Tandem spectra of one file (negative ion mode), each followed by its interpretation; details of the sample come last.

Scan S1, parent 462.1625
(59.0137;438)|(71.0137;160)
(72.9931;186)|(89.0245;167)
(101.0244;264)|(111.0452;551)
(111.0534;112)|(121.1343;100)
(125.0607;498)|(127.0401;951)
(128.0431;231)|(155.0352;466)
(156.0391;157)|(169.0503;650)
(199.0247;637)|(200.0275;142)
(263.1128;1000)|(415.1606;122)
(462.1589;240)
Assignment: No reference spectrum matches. Formula candidates: C19H28NO12- (85% of fragment height). Assuming C19H28NO12-: peaks explained: 263.1128 C11H19O7-, 199.0247 C8H7O6-, 169.0503 C8H9O4-, 155.0352 C7H7O4-, 127.0401 C6H7O3-, 125.0607 C7H9O2-, 111.0452 C6H7O2-, 101.0244 C4H5O3-, 89.0245 C3H5O3-, 72.9931 C2HO3-, 71.0137 C3H3O2-, 59.0137 C2H3O2-. Energy setting: 27.5.

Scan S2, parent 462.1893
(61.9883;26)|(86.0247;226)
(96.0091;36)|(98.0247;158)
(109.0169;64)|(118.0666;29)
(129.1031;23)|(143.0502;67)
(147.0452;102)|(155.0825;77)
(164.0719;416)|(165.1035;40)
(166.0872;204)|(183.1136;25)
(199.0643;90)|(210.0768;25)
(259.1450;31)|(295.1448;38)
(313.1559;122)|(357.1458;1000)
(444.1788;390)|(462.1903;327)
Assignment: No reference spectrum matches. Formula candidates: C23H32N3O3S2- (98% of fragment height); C22H28N3O8- (100% of fragment height). Precursor loses H2O to 444.1788. Small ions: 155.0825 C7H11N2O2-, 98.0247 C4H4NO2-, 86.0247 C3H4NO2-. Energy setting: 27.5.

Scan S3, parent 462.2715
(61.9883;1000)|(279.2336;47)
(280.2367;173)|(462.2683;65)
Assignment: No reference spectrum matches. Formula: undetermined. Energy setting: 27.5.

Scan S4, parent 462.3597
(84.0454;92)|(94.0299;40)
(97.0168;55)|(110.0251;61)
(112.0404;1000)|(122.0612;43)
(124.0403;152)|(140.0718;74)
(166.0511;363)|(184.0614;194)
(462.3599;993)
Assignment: Best ion formula, uncertain: C28H48NO4-. Energy setting: 27.5.
Annotated peaks: 462.3599 = precursor; 184.0614 = C8H10NO4-; 166.0511 = C8H8NO3-; 140.0718 = C7H10NO2-; 124.0403 = C6H6NO2-; 122.0612 = C7H8NO-; 112.0404 = C5H6NO2-; 110.0251 = C5H4NO2-; 94.0299 = C5H4NO-; 84.0454 = C4H6NO-

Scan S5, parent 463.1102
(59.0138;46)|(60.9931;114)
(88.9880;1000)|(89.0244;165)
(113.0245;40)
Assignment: Best ion formula, uncertain: C18H23O14-. Energy setting: 27.5.
Annotated peaks: 113.0245 = C5H5O3-; 89.0244 = C3H5O3-; 88.9880 = C2HO4-; 60.9931 = CHO3-; 59.0138 = C2H3O2-

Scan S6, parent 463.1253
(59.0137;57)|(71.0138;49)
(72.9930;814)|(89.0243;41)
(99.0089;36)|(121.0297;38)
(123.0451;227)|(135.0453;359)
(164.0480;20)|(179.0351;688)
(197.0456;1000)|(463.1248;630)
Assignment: Best ion formula, uncertain: C22H23O11-. Energy setting: 27.5.
Annotated peaks: 463.1248 = precursor; 197.0456 = C9H9O5-; 179.0351 = C9H7O4-; 135.0453 = C8H7O2-; 123.0451 = C7H7O2-; 89.0243 = C3H5O3-; 72.9930 = C2HO3-; 71.0138 = C3H3O2-; 59.0137 = C2H3O2-

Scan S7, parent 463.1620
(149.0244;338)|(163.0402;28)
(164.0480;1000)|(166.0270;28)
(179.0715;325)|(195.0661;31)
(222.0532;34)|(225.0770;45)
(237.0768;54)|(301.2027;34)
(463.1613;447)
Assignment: Likely formula C23H28O10 ([M-H]-, ion C23H27O10-). Energy setting: 27.5.
Annotated peaks: 463.1613 = precursor; 237.0768 = C12H13O5-; 225.0770 = C11H13O5-; 179.0715 = C10H11O3-; 164.0480 = C9H8O3-•; 149.0244 = C8H5O3-

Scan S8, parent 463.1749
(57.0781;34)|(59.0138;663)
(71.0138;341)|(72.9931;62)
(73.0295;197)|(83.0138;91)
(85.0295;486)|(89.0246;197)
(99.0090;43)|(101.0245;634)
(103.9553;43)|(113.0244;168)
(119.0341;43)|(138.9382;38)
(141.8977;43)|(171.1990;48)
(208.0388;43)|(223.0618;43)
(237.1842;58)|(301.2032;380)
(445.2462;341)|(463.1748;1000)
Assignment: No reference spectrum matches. Formula candidates: C19H31N2O9S- (76% of fragment height). Small ions: 113.0244 C5H5O3-, 101.0245 C4H5O3-, 99.0090 C4H3O3-, 89.0246 C3H5O3-, 85.0295 C4H5O2-, 83.0138 C4H3O2-, 73.0295 C3H5O2-, 72.9931 C2HO3-, 71.0138 C3H3O2-, 59.0138 C2H3O2-. Energy setting: 27.5.

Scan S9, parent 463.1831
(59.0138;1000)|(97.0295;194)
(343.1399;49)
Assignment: Best ion formula, uncertain: C20H31O12-. Energy setting: 27.5.
Annotated peaks: 343.1399 = C16H23O8-; 97.0295 = C5H5O2-; 59.0138 = C2H3O2-

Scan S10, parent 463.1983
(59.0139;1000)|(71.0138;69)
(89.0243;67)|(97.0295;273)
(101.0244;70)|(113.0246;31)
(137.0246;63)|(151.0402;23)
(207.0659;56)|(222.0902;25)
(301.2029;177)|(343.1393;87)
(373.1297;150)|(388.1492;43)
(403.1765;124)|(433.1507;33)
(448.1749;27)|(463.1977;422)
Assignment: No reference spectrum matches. Formula candidates: C24H31O9- (96% of fragment height); C25H27N4O5- (91% of fragment height). If right, neutral C24H32O9, [M-H]-. Assuming C24H31O9-: main product ions: 403.1765 C22H27O7-, 373.1297 C20H21O7-, 343.1393 C16H23O8-, 207.0659 C11H11O4-, 137.0246 C7H5O3-, 101.0244 C4H5O3-, 97.0295 C5H5O2-, 89.0243 C3H5O3-, 71.0138 C3H3O2-, 59.0139 C2H3O2-. Precursor loses C2H4O2 to 403.1765. Energy setting: 27.5.

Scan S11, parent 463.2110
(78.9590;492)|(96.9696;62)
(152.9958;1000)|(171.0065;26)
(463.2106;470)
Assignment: Likely formula C21H37O9P ([M-H]-, ion C21H36O9P-). Class: Glycerophospholipids. Energy setting: 27.5.
Annotated peaks: 463.2106 = precursor; 152.9958 = C3H6O5P-; 96.9696 = H2O4P-; 78.9590 = O3P-

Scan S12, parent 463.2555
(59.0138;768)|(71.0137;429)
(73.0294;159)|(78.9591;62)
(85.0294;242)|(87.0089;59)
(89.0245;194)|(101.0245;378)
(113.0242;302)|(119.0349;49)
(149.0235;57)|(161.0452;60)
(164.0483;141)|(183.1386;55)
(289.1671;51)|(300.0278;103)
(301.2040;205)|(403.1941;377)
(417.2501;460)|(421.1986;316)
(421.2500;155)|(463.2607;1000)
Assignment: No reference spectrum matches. Formula candidates: C23H35N4O6- (76% of fragment height). Precursor loses CH2O2 to 417.2501, C6H10O5 to 301.2040. Small ions: 113.0242 C5H5O3-, 101.0245 C4H5O3-, 89.0245 C3H5O3-, 87.0089 C3H3O3-, 85.0294 C4H5O2-, 73.0294 C3H5O2-, 71.0137 C3H3O2-, 59.0138 C2H3O2-. Energy setting: 27.5.

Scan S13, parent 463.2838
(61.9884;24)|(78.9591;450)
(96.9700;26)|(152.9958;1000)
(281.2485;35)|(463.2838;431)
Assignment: Likely formula C23H45O7P ([M-H]-, ion C23H44O7P-). Class: Glycerophospholipids. Energy setting: 27.5.
Annotated peaks: 463.2838 = precursor; 152.9958 = C3H6O5P-; 78.9591 = O3P-

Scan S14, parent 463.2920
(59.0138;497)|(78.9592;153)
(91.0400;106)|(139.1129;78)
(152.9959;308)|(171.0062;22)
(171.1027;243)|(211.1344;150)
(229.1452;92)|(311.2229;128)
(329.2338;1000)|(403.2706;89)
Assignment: Tentatively the lipid MG 18:1;O3 (C21H40O7, [M+CH3COO]-). Energy setting: 27.5.
Annotated peaks: 403.2706 = C21H39O7- (loss of C2H4O2); 329.2338 = C18H33O5-; 311.2229 = C18H31O4-; 229.1452 = C12H21O4-; 211.1344 = C12H19O3-; 171.1027 = C9H15O3-; 139.1129 = C9H15O-; 91.0400 = C3H7O3-; 59.0138 = C2H3O2-

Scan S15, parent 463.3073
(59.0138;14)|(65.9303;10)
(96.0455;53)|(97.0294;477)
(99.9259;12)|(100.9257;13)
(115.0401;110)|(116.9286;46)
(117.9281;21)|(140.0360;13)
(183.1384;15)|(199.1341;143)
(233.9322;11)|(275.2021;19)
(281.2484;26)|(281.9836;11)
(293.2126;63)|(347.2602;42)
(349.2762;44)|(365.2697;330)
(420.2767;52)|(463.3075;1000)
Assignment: Best ion formula, uncertain: C27H43O6-. Energy setting: 27.5.
Annotated peaks: 463.3075 = precursor; 365.2697 = C22H37O4- (loss of C5H6O2); 349.2762 = C22H37O3-; 347.2602 = C22H35O3-; 293.2126 = C18H29O3-; 281.2484 = C18H33O2-; 199.1341 = C11H19O3-; 115.0401 = C5H7O3-; 97.0294 = C5H5O2-

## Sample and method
Species named by the depositors: Coptis chinensis
Acquired on: Q Exactive
Project: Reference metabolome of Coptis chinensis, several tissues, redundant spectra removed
